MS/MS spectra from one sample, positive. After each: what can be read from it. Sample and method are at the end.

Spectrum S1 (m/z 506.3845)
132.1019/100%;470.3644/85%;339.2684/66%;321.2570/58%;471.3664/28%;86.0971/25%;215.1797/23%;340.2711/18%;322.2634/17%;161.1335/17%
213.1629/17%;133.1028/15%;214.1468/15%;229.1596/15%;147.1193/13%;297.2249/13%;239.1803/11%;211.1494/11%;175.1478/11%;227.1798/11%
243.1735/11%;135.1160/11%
[M+H]+ of C30H51NO5; probably leucinodeoxycholic acid, CC(C)CC(NC(=O)CCC(C)C1CCC2C3CCC4CC(O)CCC4(C)C3CC(O)C12C)C(=O)O or a near isomer. Class: Steroids and steroid derivatives. Estimated probability 0.75. Retention 6.2 min.
Candidates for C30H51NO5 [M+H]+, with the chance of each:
  75% leucinodeoxycholic acid, CC(C)CC(NC(=O)CCC(C)C1CCC2C3CCC4CC(O)CCC4(C)C3CC(O)C12C)C(=O)O
  3% Ile-DCA, CCC(C)C(NC(=O)CCC(C)C1CCC2C3CCC4CC(O)CCC4(C)C3CC(O)C12C)C(=O)O
  22% something else
Peaks:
  86.0971: C5H12N+
  132.1019: C6H14NO2+
  135.1160: C10H15+
  161.1335: C12H17+
  175.1478: C13H19+
  215.1797: C16H23+
  227.1798: C17H23+
  229.1596: C16H21O+
  239.1803: C18H23+
  470.3644: C30H48NO3+ loss of 2 H2O

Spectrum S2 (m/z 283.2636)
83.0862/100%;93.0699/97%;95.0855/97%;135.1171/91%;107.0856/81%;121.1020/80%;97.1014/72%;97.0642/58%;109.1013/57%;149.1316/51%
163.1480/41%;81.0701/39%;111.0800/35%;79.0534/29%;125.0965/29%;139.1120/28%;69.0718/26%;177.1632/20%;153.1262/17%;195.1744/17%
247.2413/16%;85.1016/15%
C18H35O2+; most likely C18H34O2 as [M+H]+. No structure assigned. Class: Fatty Acyls. Estimated probability 0.85. Retention 7.1 min.
Peaks:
  79.0534: C6H7+
  81.0701: C6H9+
  83.0862: C6H11+
  85.1016: C6H13+
  93.0699: C7H9+
  95.0855: C7H11+
  97.0642: C6H9O+
  97.1014: C7H13+
  107.0856: C8H11+
  109.1013: C8H13+
  111.0800: C7H11O+
  121.1020: C9H13+
  125.0965: C8H13O+
  135.1171: C10H15+
  139.1120: C9H15O+
  195.1744: C13H23O+ loss of C5H12O

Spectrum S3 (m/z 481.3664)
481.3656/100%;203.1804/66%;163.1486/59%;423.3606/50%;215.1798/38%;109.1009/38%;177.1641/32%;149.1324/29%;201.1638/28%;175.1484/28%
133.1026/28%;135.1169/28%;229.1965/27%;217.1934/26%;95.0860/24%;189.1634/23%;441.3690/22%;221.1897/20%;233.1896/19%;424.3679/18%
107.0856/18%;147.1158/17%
C30H50NaO3+; most likely C30H50O3 as [M+Na]+. No structure assigned. Estimated probability 0.87. Retention 7.3 min.
Peaks:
  95.0860: C7H11+
  107.0856: C8H11+
  109.1009: C8H13+
  135.1169: C10H15+
  149.1324: C11H17+
  163.1486: C12H19+
  175.1484: C13H19+
  177.1641: C13H21+
  189.1634: C14H21+
  201.1638: C15H21+
  203.1804: C15H23+
  215.1798: C16H23+
  221.1897: C15H25O+
  233.1896: C16H25O+
  423.3606: C28H48NaO+ loss of C2H2O2
  424.3679: C28H49NaO+•
  481.3656: C30H50NaO3+ (precursor)

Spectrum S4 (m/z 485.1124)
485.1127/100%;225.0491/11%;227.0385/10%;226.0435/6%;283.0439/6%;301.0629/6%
Likely siloxane background ion. A better scan would help confirm this. Estimated probability 0.93. Retention 7.7 min.

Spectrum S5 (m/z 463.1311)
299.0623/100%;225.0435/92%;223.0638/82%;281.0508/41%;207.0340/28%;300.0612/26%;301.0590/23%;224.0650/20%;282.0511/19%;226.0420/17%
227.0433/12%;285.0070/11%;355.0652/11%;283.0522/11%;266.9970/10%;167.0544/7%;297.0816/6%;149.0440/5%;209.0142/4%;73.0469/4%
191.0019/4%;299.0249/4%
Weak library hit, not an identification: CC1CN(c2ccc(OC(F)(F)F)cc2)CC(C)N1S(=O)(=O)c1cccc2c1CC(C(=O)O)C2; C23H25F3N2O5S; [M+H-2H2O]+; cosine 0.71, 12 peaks. No confident formula. Retention 7.7 min.

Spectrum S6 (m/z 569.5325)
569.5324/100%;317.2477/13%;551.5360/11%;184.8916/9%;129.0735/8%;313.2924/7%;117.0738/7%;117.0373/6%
Likely inorganic or metal-containing ion. A better scan would help confirm this. Estimated probability 0.78. Retention 8.4 min.

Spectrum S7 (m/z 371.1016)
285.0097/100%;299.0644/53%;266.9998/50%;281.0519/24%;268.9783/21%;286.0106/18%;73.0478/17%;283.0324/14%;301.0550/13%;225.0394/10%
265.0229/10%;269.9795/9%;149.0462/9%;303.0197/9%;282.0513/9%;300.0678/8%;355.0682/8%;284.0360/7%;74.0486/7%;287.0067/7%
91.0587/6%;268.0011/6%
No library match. No confident formula. Low-mass fragments fit 149.0462 C6H5N4O+. Retention 8.4 min.

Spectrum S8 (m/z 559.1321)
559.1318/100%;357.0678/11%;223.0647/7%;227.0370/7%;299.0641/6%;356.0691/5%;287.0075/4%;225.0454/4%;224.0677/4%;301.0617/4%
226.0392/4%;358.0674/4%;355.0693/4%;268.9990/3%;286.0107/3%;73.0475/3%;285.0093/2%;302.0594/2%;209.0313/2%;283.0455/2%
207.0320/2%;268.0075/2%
Likely siloxane background ion. A better scan would help confirm this. Estimated probability 0.93. Retention 8.4 min.

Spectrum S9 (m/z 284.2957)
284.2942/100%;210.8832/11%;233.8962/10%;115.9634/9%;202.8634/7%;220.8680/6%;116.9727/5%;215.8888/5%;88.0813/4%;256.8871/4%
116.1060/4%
Likely inorganic or metal-containing ion. Estimated probability 0.80. Retention 8.5 min.

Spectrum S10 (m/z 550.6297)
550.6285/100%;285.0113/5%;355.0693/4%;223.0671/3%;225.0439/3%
Likely siloxane background ion. Estimated probability 0.95. Retention 8.5 min.

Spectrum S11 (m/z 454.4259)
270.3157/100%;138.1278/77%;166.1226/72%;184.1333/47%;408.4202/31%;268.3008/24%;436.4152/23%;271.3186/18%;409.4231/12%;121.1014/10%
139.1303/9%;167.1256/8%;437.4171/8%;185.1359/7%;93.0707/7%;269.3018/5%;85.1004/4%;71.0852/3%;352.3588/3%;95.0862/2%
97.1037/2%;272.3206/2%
[M+H]+ of C28H55NO3; a weak lead is 10-(octadecylamino)-10-oxodecanoic acid, CCCCCCCCCCCCCCCCCCNC(=O)CCCCCCCCC(=O)O or something close to it. Class: Fatty Acyls. Estimated probability 0.69. Retention 9.2 min.
Candidates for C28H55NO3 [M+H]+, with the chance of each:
  69% 10-(octadecylamino)-10-oxodecanoic acid, CCCCCCCCCCCCCCCCCCNC(=O)CCCCCCCCC(=O)O
  31% something else
Peaks:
  93.0707: C7H9+
  121.1014: C9H13+
  138.1278: C9H16N+
  166.1226: C10H16NO+
  184.1333: C10H18NO2+
  268.3008: C18H38N+
  270.3157: C18H40N+
  408.4202: C27H54NO+ loss of CH2O2
  436.4152: C28H54NO2+ loss of H2O

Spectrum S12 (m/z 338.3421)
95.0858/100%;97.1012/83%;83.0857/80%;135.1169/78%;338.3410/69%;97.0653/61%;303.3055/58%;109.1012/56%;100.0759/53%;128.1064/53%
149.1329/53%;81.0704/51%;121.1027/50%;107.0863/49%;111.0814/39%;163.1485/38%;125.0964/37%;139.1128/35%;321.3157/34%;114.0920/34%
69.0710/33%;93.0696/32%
C22H44NO+; most likely C22H43NO as [M+H]+. No structure assigned. Class: Fatty Acyls. Estimated probability 0.97. Retention 9.2 min.
Peaks:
  81.0704: C6H9+
  83.0857: C6H11+
  93.0696: C7H9+
  95.0858: C7H11+
  97.0653: C6H9O+
  97.1012: C7H13+
  100.0759: C5H10NO+
  107.0863: C8H11+
  109.1012: C8H13+
  111.0814: C7H11O+
  114.0920: C6H12NO+
  125.0964: C8H13O+
  128.1064: C7H14NO+
  135.1169: C10H15+
  139.1128: C9H15O+
  149.1329: C11H17+
  163.1485: C12H19+
  303.3055: C22H39+ loss of H2O + NH3
  321.3157: C22H41O+ loss of NH3
  338.3410: C22H44NO+ (precursor)

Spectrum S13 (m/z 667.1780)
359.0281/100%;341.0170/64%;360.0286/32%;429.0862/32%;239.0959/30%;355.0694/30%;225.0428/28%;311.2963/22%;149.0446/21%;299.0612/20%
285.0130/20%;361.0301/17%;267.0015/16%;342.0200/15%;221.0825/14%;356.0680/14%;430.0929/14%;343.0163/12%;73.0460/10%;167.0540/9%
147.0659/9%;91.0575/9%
Likely siloxane background ion. Estimated probability 0.95. Retention 9.5 min.

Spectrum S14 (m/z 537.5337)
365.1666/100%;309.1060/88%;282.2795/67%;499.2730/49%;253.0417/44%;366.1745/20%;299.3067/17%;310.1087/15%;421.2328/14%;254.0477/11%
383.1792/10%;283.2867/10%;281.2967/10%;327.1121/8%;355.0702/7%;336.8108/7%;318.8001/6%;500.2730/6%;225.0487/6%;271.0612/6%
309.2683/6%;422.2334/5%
Ion formula C34H69N2O2+; adduct and structure open. Some main peaks are unassigned, so the spectrum may be mixed. Retention 9.7 min.

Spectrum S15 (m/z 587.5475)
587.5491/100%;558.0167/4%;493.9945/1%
Ion formula C36H72N2NaO2+; adduct and structure open. This ion alone may not settle the call. Retention 9.7 min.

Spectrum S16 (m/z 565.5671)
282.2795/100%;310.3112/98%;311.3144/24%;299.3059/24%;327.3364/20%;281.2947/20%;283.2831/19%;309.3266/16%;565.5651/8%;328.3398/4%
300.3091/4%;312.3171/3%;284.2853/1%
[M+H]+ of C36H72N2O2; probably N-[2-(hexadecanoylamino)ethyl]octadecanamide, CCCCCCCCCCCCCCCCCC(=O)NCCNC(=O)CCCCCCCCCCCCCCC or a near isomer. Class: Fatty Acyls. Estimated probability 0.73. Retention 9.8 min.
Candidates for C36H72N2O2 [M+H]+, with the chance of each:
  73% N-[2-(hexadecanoylamino)ethyl]octadecanamide, CCCCCCCCCCCCCCCCCC(=O)NCCNC(=O)CCCCCCCCCCCCCCC
  27% something else
Peaks:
  281.2947: C18H37N2+
  282.2795: C18H36NO+
  299.3059: C18H39N2O+
  309.3266: C20H41N2+
  310.3112: C20H40NO+
  327.3364: C20H43N2O+
  565.5651: C36H73N2O2+ (precursor)

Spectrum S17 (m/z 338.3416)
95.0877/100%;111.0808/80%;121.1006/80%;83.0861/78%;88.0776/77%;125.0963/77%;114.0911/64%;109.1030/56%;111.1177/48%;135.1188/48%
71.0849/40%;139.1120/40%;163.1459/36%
C22H44NO+; most likely C22H43NO as [M+H]+. No structure assigned. Estimated probability 0.81. Retention 9.8 min.
Peaks:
  71.0849: C5H11+
  83.0861: C6H11+
  111.0808: C7H11O+
  111.1177: C8H15+
  114.0911: C6H12NO+
  121.1006: C9H13+
  125.0963: C8H13O+
  139.1120: C9H15O+

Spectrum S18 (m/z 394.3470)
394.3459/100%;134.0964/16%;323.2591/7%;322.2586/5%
[M+H]+ of C28H43N; probably DODPA, CC(C)(C)CC(C)(C)c1ccc(Nc2ccc(C(C)(C)CC(C)(C)C)cc2)cc1 or a near isomer. A better scan would help confirm this. Estimated probability 0.76. Retention 9.9 min.
Candidates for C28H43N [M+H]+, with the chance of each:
  43% DODPA, CC(C)(C)CC(C)(C)c1ccc(Nc2ccc(C(C)(C)CC(C)(C)C)cc2)cc1
  12% CCCCCC(C)(C)c1ccc(Nc2ccc(C(C)(C)CCCCC)cc2)cc1
  4% CCC(C)(C)C(C)(C)c1ccc(Nc2ccc(C(C)(C)C(C)(C)CC)cc2)cc1
  3% CCCC(C)C(C)(C)c1ccc(Nc2ccc(C(C)(C)C(C)CCC)cc2)cc1
  38% something else
Peaks:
  134.0964: C9H12N+
  394.3459: C28H44N+ (precursor)

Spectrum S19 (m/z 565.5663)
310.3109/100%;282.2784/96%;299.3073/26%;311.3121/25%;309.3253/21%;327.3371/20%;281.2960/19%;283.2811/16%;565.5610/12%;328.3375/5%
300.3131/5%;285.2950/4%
[M+H]+ of C36H72N2O2; probably N-[2-(hexadecanoylamino)ethyl]octadecanamide, CCCCCCCCCCCCCCCCCC(=O)NCCNC(=O)CCCCCCCCCCCCCCC or a near isomer. Retention 10.3 min.

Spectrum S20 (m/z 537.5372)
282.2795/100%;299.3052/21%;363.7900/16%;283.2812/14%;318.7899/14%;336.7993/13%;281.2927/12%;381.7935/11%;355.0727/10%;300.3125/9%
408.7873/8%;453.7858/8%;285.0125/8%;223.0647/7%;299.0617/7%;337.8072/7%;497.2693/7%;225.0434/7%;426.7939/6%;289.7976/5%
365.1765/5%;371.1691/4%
[M+H]+ of C34H68N2O2; a weak lead is N-[2-(hexadecanoylamino)ethyl]hexadecanamide, CCCCCCCCCCCCCCCC(=O)NCCNC(=O)CCCCCCCCCCCCCCC or something close to it. Class: Fatty Acyls. Estimated probability 0.63. Retention 10.3 min.
Candidates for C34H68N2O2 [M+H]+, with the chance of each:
  63% N-[2-(hexadecanoylamino)ethyl]hexadecanamide, CCCCCCCCCCCCCCCC(=O)NCCNC(=O)CCCCCCCCCCCCCCC
  37% something else
Peaks:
  282.2795: C18H36NO+
  299.3052: C18H39N2O+

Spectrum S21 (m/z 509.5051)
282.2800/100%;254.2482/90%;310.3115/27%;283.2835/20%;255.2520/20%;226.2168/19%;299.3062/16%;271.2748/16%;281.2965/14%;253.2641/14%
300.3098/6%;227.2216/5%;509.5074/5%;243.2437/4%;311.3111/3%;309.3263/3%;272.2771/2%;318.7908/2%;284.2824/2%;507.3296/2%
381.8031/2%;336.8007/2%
[M+H]+ of C32H64N2O2; a weak lead is N-[2-(tetradecanoylamino)ethyl]hexadecanamide, CCCCCCCCCCCCCCCC(=O)NCCNC(=O)CCCCCCCCCCCCC or something close to it. Class: Fatty Acyls. Estimated probability 0.50. Retention 10.6 min.
Candidates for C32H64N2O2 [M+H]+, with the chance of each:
  50% N-[2-(tetradecanoylamino)ethyl]hexadecanamide, CCCCCCCCCCCCCCCC(=O)NCCNC(=O)CCCCCCCCCCCCC
  50% something else
Peaks:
  226.2168: C14H28NO+
  253.2641: C16H33N2+
  254.2482: C16H32NO+
  271.2748: C16H35N2O+
  281.2965: C18H37N2+
  282.2800: C18H36NO+
  299.3062: C18H39N2O+
  310.3115: C20H40NO+
  509.5074: C32H65N2O2+ (precursor)

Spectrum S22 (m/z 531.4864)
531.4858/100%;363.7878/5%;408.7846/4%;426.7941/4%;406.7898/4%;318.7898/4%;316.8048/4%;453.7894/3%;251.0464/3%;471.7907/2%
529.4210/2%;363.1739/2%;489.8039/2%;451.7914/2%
Ion formula C32H64N2NaO2+; adduct and structure open. This ion alone may not settle the call. Retention 10.6 min.

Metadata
Sample origin: Acinonyx jubatus
MS platform: maXis
Run details: treatment: diet transition phase 3; extract: 50% methanol; method: C18 UHPLC, maXis Q-TOF, positive mode; material: feces
Title: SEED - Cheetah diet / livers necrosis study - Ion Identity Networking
